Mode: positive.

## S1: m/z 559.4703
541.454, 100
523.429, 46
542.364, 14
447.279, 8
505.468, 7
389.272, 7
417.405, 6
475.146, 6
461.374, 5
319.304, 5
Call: Ion formula probably C36H63O4+. Eluted at 584 s.

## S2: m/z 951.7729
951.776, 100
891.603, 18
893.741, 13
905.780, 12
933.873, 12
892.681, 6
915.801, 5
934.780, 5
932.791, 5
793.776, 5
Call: Ion formula probably C59H103N2O7+. This ion alone may not settle the call. Eluted at 1553 s.

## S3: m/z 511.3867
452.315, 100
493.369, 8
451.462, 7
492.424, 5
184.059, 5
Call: Losses from the precursor: C3H9N to 452.315. Ranked ion formulas (unconfirmed): C32H51N2O3+ (44% of fragment height). Eluted at 466 s.

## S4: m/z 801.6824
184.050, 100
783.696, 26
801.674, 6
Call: Probably SM 41:1;O2, C46H93N2O6P, as [M+H]+. A better scan would help confirm this. Eluted at 1438 s.

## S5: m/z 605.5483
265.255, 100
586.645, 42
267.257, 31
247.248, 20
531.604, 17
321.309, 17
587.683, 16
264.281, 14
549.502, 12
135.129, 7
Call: Ion formula probably C39H73O4+. Eluted at 1336 s.

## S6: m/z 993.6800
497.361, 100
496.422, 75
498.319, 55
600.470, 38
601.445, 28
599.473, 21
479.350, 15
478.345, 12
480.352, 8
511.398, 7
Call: Ion formula probably C48H101N2O14P2+. The selected precursor is its M+2 isotope peak. Eluted at 449 s.

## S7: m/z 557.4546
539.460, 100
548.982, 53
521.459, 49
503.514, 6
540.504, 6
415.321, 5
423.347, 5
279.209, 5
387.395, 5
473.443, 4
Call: Ion formula probably C36H61O4+. Eluted at 504 s.

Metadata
Species: Homo sapiens
Acquired on: LTQ Velos ETD
This injection: method: LC-MS/MS lipidomics, positive mode; material: blood plasma; clinical group: undiagnosed disease network participant (proband or relative)
Dataset: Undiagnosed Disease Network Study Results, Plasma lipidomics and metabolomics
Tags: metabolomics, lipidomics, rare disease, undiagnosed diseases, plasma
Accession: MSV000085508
